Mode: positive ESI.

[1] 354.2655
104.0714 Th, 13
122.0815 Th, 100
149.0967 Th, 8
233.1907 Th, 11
Likely formula C20H35NO4 ([M+H]+, ion C20H36NO4+). Eluted at 44.7 min.
Fragment ions: 233.1907: C16H25O+; 149.0967: C10H13O+; 122.0815: C4H12NO3+; 104.0714: C4H10NO2+
Chance of each structure for C20H35NO4 [M+H]+: CCCCCCCCCc1ccc(O)c(CNC(CO)(CO)CO)c1 (in silico), p=12%; other, p=88%

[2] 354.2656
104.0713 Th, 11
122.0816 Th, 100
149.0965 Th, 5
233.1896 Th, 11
Likely formula C20H35NO4 ([M+H]+, ion C20H36NO4+). Eluted at 44.7 min.
Fragment ions: 149.0965: C10H13O+; 122.0816: C4H12NO3+; 104.0713: C4H10NO2+
Chance of each structure for C20H35NO4 [M+H]+: CCCCCCCCCc1ccc(O)c(CNC(CO)(CO)CO)c1 (in silico), p=12%; other, p=88%

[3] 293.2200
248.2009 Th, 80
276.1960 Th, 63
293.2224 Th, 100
Ranked ion formulas (unconfirmed): C15H30N2NaO2+ (85% of fragment height). Eluted at 44.7 min.

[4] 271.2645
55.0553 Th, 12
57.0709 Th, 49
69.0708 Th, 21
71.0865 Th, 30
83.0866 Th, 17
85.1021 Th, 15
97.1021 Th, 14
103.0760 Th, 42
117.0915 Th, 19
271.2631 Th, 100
Low-mass fragments fit 117.0915 C6H13O2+, 103.0760 C5H11O2+, 97.1021 C7H13+, 85.1021 C6H13+, 83.0866 C6H11+, 71.0865 C5H11+, 69.0708 C5H9+. Eluted at 44.7 min.

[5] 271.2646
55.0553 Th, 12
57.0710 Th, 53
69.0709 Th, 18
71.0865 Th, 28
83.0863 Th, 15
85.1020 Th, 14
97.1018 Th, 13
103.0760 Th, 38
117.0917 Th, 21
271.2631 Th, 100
Low-mass fragments fit 117.0917 C6H13O2+, 103.0760 C5H11O2+, 97.1018 C7H13+, 85.1020 C6H13+, 83.0863 C6H11+, 71.0865 C5H11+, 69.0709 C5H9+. Eluted at 44.9 min.

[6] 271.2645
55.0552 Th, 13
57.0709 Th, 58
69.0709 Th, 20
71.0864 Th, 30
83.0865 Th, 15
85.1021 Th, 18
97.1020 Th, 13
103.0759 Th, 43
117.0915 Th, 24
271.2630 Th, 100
Low-mass fragments fit 117.0915 C6H13O2+, 103.0759 C5H11O2+, 97.1020 C7H13+, 85.1021 C6H13+, 83.0865 C6H11+, 71.0864 C5H11+, 69.0709 C5H9+, 55.0552 C4H7+. Eluted at 44.7 min.

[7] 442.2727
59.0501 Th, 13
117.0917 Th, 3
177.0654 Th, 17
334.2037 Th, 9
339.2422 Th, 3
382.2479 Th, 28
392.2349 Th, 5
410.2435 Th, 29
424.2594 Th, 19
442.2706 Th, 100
Low-mass fragments fit 117.0917 C6H13O2+, 59.0501 C3H7O+. Eluted at 44.9 min.

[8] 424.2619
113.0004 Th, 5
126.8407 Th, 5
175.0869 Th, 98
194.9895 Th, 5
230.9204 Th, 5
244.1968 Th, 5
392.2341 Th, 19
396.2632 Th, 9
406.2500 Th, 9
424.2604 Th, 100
Ranked ion formulas (unconfirmed): C25H34N3O3+ (49% of fragment height). Eluted at 44.7 min.

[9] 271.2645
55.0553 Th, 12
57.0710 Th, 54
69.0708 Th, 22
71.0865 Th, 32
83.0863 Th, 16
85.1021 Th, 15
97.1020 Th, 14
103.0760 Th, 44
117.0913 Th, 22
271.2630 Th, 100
Low-mass fragments fit 103.0760 C5H11O2+, 97.1020 C7H13+, 85.1021 C6H13+, 83.0863 C6H11+, 71.0865 C5H11+, 69.0708 C5H9+. Eluted at 44.8 min.

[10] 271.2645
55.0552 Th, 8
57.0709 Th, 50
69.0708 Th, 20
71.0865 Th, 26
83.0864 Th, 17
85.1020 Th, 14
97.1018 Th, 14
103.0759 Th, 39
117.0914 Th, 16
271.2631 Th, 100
Low-mass fragments fit 117.0914 C6H13O2+, 103.0759 C5H11O2+, 97.1018 C7H13+, 85.1020 C6H13+, 83.0864 C6H11+, 71.0865 C5H11+, 69.0708 C5H9+, 55.0552 C4H7+. Eluted at 44.9 min.

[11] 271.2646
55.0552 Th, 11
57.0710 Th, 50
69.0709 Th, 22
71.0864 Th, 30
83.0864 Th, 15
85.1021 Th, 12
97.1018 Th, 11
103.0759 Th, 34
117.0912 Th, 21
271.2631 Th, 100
Low-mass fragments fit 103.0759 C5H11O2+, 97.1018 C7H13+, 85.1021 C6H13+, 83.0864 C6H11+, 71.0864 C5H11+, 69.0709 C5H9+, 55.0552 C4H7+. Eluted at 44.7 min.

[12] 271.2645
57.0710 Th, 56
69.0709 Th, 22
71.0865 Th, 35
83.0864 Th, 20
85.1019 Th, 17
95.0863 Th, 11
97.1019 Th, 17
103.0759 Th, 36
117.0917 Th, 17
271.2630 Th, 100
Low-mass fragments fit 117.0917 C6H13O2+, 103.0759 C5H11O2+, 97.1019 C7H13+, 85.1019 C6H13+, 83.0864 C6H11+, 71.0865 C5H11+, 69.0709 C5H9+. Eluted at 44.8 min.

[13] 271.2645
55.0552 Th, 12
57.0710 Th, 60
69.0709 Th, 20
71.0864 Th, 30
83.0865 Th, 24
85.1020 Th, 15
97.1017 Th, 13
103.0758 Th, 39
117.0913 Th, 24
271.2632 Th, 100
Low-mass fragments fit 103.0758 C5H11O2+, 97.1017 C7H13+, 85.1020 C6H13+, 83.0865 C6H11+, 71.0864 C5H11+, 69.0709 C5H9+, 55.0552 C4H7+. Eluted at 44.9 min.

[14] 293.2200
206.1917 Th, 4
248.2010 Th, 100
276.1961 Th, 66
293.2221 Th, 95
Ranked ion formulas (unconfirmed): C15H30N2NaO2+ (86% of fragment height). Eluted at 44.7 min.

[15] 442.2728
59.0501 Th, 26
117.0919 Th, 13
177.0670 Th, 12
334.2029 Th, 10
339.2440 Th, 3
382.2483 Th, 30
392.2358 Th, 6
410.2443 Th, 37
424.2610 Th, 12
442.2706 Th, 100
Low-mass fragments fit 117.0919 C6H13O2+, 59.0501 C3H7O+. Eluted at 44.8 min.

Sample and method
Sample origin: Streptomyces coelicolor
MS platform: Diones UltiMate 3000
Preparation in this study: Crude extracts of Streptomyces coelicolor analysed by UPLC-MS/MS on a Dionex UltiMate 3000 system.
Dataset: Streptomyces data August 2019
Keywords: Streptomyces
MassIVE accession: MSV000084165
